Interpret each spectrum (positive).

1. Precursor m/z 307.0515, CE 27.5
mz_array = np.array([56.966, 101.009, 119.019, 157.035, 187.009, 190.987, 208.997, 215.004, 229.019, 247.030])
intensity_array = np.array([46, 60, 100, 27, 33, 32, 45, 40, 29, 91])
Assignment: Precursor loses C2H4O2 to 247.030. Formula: undetermined. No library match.

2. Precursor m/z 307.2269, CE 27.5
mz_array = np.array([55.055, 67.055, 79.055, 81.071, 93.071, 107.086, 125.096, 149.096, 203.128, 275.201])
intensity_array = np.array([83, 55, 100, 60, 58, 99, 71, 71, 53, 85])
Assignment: A weak lead: FA 18:4;O methyl ester, C19H30O3, [M+H]+. Estimated probability 0.51.
Fragment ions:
- 55.055 = C4H7+
- 67.055 = C5H7+
- 79.055 = C6H7+
- 81.071 = C6H9+
- 93.071 = C7H9+
- 107.086 = C8H11+
- 125.096 = C8H13O+
- 149.096 = C10H13O+
- 275.201 = C18H27O2+ loss of CH4O

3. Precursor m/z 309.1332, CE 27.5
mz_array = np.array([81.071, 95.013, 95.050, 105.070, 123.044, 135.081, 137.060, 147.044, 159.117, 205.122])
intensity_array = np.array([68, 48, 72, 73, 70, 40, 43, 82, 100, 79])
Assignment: By mass alone: 159.117 C12H15+, 135.081 C9H11O+, 123.044 C7H7O2+, 105.070 C8H9+, 95.050 C6H7O+, 95.013 C5H3O2+, 81.071 C6H9+. Formula: undetermined. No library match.

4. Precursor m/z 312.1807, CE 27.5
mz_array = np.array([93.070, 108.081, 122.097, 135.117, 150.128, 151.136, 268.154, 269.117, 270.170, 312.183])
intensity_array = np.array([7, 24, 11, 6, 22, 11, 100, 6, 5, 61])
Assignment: Precursor loses C6H10O5 to 150.128. Ranked ion formulas (unconfirmed): C16H26NO5+ (73% of fragment height). Under C16H26NO5+: assigned ions: 270.170 C14H24NO4+, 268.154 C14H22NO4+, 150.128 C10H16N+, 135.117 C10H15+, 122.097 C8H12N+, 108.081 C7H10N+, 93.070 C7H9+. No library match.

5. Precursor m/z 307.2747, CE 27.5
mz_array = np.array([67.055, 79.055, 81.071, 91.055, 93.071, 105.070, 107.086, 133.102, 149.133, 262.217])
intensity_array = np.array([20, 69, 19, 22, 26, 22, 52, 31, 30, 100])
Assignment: Precursor loses C2H7N to 262.217. By mass alone: 149.133 C11H17+, 133.102 C10H13+, 107.086 C8H11+, 105.070 C8H9+. Formula: undetermined. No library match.

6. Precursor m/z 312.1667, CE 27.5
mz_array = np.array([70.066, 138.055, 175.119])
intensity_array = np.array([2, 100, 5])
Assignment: By mass alone: 138.055 C7H8NO2+. Formula: undetermined. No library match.

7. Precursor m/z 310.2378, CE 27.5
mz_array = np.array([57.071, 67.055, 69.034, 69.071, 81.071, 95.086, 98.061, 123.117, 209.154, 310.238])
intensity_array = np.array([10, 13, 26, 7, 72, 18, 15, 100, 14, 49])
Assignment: C18H32NO3+; most likely C18H31NO3 as [M+H]+. No structure assigned. Estimated probability 0.72.
Fragment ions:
- 57.071 = C4H9+
- 67.055 = C5H7+
- 69.034 = C4H5O+
- 69.071 = C5H9+
- 81.071 = C6H9+
- 95.086 = C7H11+
- 98.061 = C5H8NO+
- 123.117 = C9H15+
- 209.154 = C13H21O2+
- 310.238 = precursor

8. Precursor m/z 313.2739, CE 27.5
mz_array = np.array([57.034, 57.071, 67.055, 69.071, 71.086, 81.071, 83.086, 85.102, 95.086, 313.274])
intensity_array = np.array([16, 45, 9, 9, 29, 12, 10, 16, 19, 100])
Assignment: Likely the lipid MG 16:0 (C19H38O4, [M+H-H2O]+). Estimated probability 0.84.
Fragment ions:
- 57.034 = C3H5O+
- 57.071 = C4H9+
- 67.055 = C5H7+
- 69.071 = C5H9+
- 71.086 = C5H11+
- 81.071 = C6H9+
- 83.086 = C6H11+
- 85.102 = C6H13+
- 95.086 = C7H11+
- 313.274 = precursor

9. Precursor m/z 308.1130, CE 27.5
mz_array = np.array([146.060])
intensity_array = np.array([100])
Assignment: Ion formula probably C15H18NO6+. Estimated probability 0.89.
Fragment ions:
- 146.060 = C9H8NO+
Possible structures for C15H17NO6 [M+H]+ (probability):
- beta-glucosyl-8-hydroxyquinoline, OCC1OC(Oc2cccc3cccnc23)C(O)C(O)C1O 0.26
- 1-(1-b-Glucopyranosyl)-1H-indole-3-carbaldehyde, O=Cc1cn(C2OC(CO)C(O)C(O)C2O)c2ccccc12 0.03
- other 0.71

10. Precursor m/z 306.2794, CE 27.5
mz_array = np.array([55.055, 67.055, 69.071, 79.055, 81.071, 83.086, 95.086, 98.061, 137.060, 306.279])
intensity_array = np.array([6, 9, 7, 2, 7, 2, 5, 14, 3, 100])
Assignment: C20H36NO+; most likely C20H35NO as [M+H]+. No structure assigned. Estimated probability 0.73.
Fragment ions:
- 55.055 = C4H7+
- 67.055 = C5H7+
- 69.071 = C5H9+
- 79.055 = C6H7+
- 81.071 = C6H9+
- 83.086 = C6H11+
- 95.086 = C7H11+
- 98.061 = C5H8NO+
- 306.279 = precursor
Possible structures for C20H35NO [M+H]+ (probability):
- 2-[(8Z,11Z)-heptadeca-8,11-dienyl]-4,5-dihydro-1,3-oxazole, CCCCCC=CCC=CCCCCCCCC1=NCCO1 0.49
- other 0.51

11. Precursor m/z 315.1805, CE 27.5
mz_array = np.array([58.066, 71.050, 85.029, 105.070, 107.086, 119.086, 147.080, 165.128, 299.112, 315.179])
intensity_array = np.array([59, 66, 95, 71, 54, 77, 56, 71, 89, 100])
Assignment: By mass alone: 165.128 C11H17O+, 119.086 C9H11+, 107.086 C8H11+, 105.070 C8H9+, 85.029 C4H5O2+. Formula: undetermined. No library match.

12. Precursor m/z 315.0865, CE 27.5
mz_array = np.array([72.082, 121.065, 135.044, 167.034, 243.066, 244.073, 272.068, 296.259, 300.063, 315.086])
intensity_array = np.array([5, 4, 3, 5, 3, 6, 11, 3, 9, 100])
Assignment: Likely COc1ccc(-c2oc3cc(OC)cc(O)c3c(=O)c2O)cc1 (C17H14O6, [M+H]+). Estimated probability 0.78.
Fragment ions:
- 121.065 = C8H9O+
- 135.044 = C8H7O2+
- 167.034 = C8H7O4+
- 243.066 = C14H11O4+ loss of C3H4O2
- 244.073 = C14H12O4+•
- 272.068 = C15H12O5+•
- 300.063 = C16H12O6+•
- 315.086 = precursor
Possible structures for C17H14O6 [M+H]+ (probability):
- COc1ccc(-c2oc3cc(OC)cc(O)c3c(=O)c2O)cc1 0.78
- other 0.22

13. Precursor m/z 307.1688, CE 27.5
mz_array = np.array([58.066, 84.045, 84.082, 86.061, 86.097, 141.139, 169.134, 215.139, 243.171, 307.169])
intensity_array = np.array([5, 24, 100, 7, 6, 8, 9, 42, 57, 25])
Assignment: Ranked ion formulas (unconfirmed): C13H27N2O4S+ (90% of fragment height). The first would be C13H26N2O4S as [M+H]+. Under C13H27N2O4S+: fragments: 243.171 C12H23N2O3+, 215.139 C10H19N2O3+, 169.134 C9H17N2O+, 141.139 C8H17N2+, 86.097 C5H12N+, 86.061 C4H8NO+, 84.082 C5H10N+, 84.045 C4H6NO+, 58.066 C3H8N+. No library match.

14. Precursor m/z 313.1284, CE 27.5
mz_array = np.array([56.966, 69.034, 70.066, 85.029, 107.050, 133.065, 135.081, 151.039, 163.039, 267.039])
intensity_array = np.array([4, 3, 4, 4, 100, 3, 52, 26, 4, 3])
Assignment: C15H21O7+; most likely C15H20O7 as [M+H]+. No structure assigned. Estimated probability 0.74.
Fragment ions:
- 85.029 = C4H5O2+
- 107.050 = C7H7O+
- 135.081 = C9H11O+
- 151.039 = C8H7O3+
- 163.039 = C9H7O3+

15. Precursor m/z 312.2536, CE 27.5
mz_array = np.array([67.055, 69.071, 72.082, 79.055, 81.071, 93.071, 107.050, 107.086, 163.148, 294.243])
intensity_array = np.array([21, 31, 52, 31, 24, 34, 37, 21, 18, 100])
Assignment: C18H34NO3+; most likely C18H33NO3 as [M+H]+. No structure assigned. Estimated probability 0.84.
Fragment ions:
- 67.055 = C5H7+
- 69.071 = C5H9+
- 72.082 = C4H10N+
- 79.055 = C6H7+
- 81.071 = C6H9+
- 93.071 = C7H9+
- 107.050 = C7H7O+
- 107.086 = C8H11+
- 163.148 = C12H19+
- 294.243 = C18H32NO2+ loss of H2O

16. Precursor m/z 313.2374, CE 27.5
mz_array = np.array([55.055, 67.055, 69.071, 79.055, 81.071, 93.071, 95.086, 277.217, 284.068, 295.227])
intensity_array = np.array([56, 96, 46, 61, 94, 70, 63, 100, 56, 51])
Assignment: C18H33O4+; most likely C18H32O4 as [M+H]+. No structure assigned. Estimated probability 0.74.
Fragment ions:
- 55.055 = C4H7+
- 67.055 = C5H7+
- 69.071 = C5H9+
- 79.055 = C6H7+
- 81.071 = C6H9+
- 93.071 = C7H9+
- 95.086 = C7H11+
- 277.217 = C18H29O2+ loss of 2 H2O
- 295.227 = C18H31O3+ loss of H2O

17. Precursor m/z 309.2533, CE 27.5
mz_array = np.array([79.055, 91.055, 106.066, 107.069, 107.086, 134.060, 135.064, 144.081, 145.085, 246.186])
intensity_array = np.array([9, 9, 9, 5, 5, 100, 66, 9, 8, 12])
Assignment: By mass alone: 107.086 C8H11+, 106.066 C7H8N+, 91.055 C7H7+. Formula: undetermined. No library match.

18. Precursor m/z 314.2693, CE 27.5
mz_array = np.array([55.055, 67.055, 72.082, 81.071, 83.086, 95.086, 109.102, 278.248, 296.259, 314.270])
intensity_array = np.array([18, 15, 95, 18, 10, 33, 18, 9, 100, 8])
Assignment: C18H36NO3+; most likely C18H35NO3 as [M+H]+. No structure assigned. Estimated probability 0.84.
Fragment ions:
- 55.055 = C4H7+
- 67.055 = C5H7+
- 72.082 = C4H10N+
- 81.071 = C6H9+
- 83.086 = C6H11+
- 95.086 = C7H11+
- 109.102 = C8H13+
- 278.248 = C18H32NO+ loss of 2 H2O
- 296.259 = C18H34NO2+ loss of H2O
- 314.270 = precursor

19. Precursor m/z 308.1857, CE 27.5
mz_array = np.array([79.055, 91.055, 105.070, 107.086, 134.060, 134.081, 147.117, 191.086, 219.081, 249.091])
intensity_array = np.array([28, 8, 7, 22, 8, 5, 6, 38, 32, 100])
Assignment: Ion formula probably C17H26NO4+. Much of the strong signal is not assigned to this ion.

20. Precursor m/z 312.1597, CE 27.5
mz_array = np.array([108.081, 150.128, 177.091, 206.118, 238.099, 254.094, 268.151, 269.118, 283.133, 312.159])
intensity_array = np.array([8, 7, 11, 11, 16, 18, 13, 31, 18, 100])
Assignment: Tentatively Pronuciferine, COc1cc2c3c(c1OC)C1(C=CC(=O)C=C1)CC3N(C)CC2 (C19H21NO3, [M+H]+). Estimated probability 0.56.
Fragment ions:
- 108.081 = C7H10N+
- 150.128 = C10H16N+
- 177.091 = C11H13O2+
- 206.118 = C12H16NO2+
- 238.099 = C16H14O2+•
- 254.094 = C16H14O3+•
- 269.118 = C17H17O3+ loss of C2H5N
- 283.133 = C18H19O3+ loss of CH3N
- 312.159 = precursor
Possible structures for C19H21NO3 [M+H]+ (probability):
- Pronuciferine, COc1cc2c3c(c1OC)C1(C=CC(=O)C=C1)CC3N(C)CC2 0.56
- COc1cc2c(cc1OC)C1(Cc3ccccc3O1)CN(C)C2 0.08
- other 0.36

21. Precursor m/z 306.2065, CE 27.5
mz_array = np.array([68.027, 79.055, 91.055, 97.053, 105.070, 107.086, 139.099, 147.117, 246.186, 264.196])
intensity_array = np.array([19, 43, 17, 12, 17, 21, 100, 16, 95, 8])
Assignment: C18H28NO3+; most likely C18H27NO3 as [M+H]+. No structure assigned. Estimated probability 0.84.
Fragment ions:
- 79.055 = C6H7+
- 91.055 = C7H7+
- 105.070 = C8H9+
- 107.086 = C8H11+
- 147.117 = C11H15+
- 246.186 = C16H24NO+ loss of C2H4O2
- 264.196 = C16H26NO2+ loss of C2H2O
Possible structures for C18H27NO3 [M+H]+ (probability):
- CC=CC=CC=CCCC=CC(=O)NCC(C)(C)OC(C)=O 0.16
- CC=CC=CC=CCCC=CC(=O)NCC(C)COC(C)=O (in silico) 0.11
- other 0.73

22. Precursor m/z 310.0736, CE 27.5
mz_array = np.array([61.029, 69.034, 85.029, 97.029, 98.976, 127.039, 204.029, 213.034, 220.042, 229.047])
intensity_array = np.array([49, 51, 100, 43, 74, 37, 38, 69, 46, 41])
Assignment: Reads as calcium adduct ion (CaC14H17NO3Na+). Estimated probability 0.55.

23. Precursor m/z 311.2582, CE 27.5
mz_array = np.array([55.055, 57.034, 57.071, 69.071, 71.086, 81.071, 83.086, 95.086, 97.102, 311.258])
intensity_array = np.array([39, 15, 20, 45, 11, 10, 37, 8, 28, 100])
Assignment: A weak lead: MG 16:1, C19H36O4, [M+H-H2O]+. Estimated probability 0.52.
Fragment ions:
- 55.055 = C4H7+
- 57.034 = C3H5O+
- 57.071 = C4H9+
- 69.071 = C5H9+
- 71.086 = C5H11+
- 81.071 = C6H9+
- 83.086 = C6H11+
- 95.086 = C7H11+
- 97.102 = C7H13+
- 311.258 = precursor

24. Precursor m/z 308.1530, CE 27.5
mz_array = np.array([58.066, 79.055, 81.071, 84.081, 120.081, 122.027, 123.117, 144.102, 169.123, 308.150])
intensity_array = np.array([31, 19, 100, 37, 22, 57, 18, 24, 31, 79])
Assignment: By mass alone: 169.123 C10H17O2+, 144.102 C7H14NO2+, 123.117 C9H15+, 120.081 C8H10N+, 84.081 C5H10N+, 79.055 C6H7+. Commonly read as 120.081 (phenylalanine immonium), 84.081 (lysine or pipecolate immonium), though other structures fit. Formula: undetermined. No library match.

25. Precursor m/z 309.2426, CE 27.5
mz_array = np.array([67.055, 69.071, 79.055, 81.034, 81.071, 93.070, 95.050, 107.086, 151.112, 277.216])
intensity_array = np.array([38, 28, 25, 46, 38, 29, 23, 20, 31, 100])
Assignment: A weak lead: FA 18:3;O methyl ester, C19H32O3, [M+H]+. Estimated probability 0.63.
Fragment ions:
- 67.055 = C5H7+
- 69.071 = C5H9+
- 79.055 = C6H7+
- 81.034 = C5H5O+
- 81.071 = C6H9+
- 93.070 = C7H9+
- 95.050 = C6H7O+
- 107.086 = C8H11+
- 151.112 = C10H15O+
- 277.216 = C18H29O2+ loss of CH4O

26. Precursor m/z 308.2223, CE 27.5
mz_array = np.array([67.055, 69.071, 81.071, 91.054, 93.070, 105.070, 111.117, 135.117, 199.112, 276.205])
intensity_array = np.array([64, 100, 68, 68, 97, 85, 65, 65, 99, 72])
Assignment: By mass alone: 135.117 C10H15+, 111.117 C8H15+, 105.070 C8H9+, 93.070 C7H9+, 91.054 C7H7+, 81.071 C6H9+. Commonly read as 91.054 (benzyl or tropylium), though other structures fit. Formula: undetermined. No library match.

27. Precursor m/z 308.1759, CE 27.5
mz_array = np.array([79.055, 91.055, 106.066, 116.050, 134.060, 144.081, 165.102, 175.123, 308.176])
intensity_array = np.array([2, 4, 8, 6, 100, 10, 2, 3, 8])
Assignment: Likely Evodiamide, CNc1ccccc1C(=O)N(C)CCc1c[nH]c2ccccc12 (C19H21N3O, [M+H]+). Estimated probability 0.74.
Fragment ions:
- 91.055 = C7H7+
- 106.066 = C7H8N+ (piece *c1ccccc1NC)
- 116.050 = C8H6N+ (piece *c1c[nH]c2ccccc12)
- 134.060 = C8H8NO+ (piece *C(=O)c1ccccc1NC)
- 144.081 = C10H10N+ (piece *CCc1c[nH]c2ccccc12)
- 308.176 = precursor
Possible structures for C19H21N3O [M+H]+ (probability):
- Evodiamide, CNc1ccccc1C(=O)N(C)CCc1c[nH]c2ccccc12 0.74
- other 0.26

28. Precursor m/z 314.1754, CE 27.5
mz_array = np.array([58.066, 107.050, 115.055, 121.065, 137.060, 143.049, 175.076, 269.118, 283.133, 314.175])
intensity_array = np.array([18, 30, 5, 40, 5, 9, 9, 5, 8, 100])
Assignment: [M]+ of C19H24NO3; probably Lotusine, COc1cc2c(cc1O)CC[N+](C)(C)C2Cc1ccc(O)cc1 or a near isomer. Class: Isoquinolines and derivatives. Estimated probability 0.87.
Fragment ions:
- 58.066 = C3H8N+
- 107.050 = C7H7O+
- 115.055 = C9H7+
- 121.065 = C8H9O+
- 137.060 = C8H9O2+
- 143.049 = C10H7O+
- 175.076 = C11H11O2+
- 269.118 = C17H17O3+ loss of C2H7N
- 283.133 = C18H19O3+ loss of CH5N
- 314.175 = precursor
Possible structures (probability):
- Lotusine, COc1cc2c(cc1O)CC[N+](C)(C)C2Cc1ccc(O)cc1 as [M]+ 0.25
- Magnocurarine, COc1cc2c(cc1O)C(Cc1ccc([O-])cc1)[N+](C)(C)CC2 as [M]+ 0.12
- Oblongine, COc1ccc2c(c1O)C(Cc1ccc(O)cc1)[N+](C)(C)CC2 as [M]+ 0.08
- other 0.55

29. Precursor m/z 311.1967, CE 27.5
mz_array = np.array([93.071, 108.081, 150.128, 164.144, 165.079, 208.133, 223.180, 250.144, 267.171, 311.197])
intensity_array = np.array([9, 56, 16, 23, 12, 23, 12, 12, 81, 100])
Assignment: Ion formula probably C16H27N2O4+. Estimated probability 0.81.
Fragment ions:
- 93.071 = C7H9+
- 108.081 = C7H10N+
- 150.128 = C10H16N+
- 164.144 = C11H18N+
- 165.079 = C9H11NO2+•
- 208.133 = C12H18NO2+
- 223.180 = C13H23N2O+ loss of C3H4O3
- 250.144 = C14H20NO3+ loss of C2H7NO
- 267.171 = C14H23N2O3+ loss of C2H4O
- 311.197 = precursor

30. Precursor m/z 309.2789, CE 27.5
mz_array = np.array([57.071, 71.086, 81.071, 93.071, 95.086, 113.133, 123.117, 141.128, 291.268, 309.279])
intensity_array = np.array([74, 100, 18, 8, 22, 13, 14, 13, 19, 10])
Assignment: Precursor loses H2O to 291.268. By mass alone: 141.128 C9H17O+, 123.117 C9H15+, 113.133 C8H17+, 95.086 C7H11+, 93.071 C7H9+, 81.071 C6H9+. Formula: undetermined. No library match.

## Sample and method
Study organism: Zanthoxylum armatum
Mass spectrometer: Q Exactive
Project: Reference metabolome of Zanthoxylum armatum, several tissues, redundant spectra removed
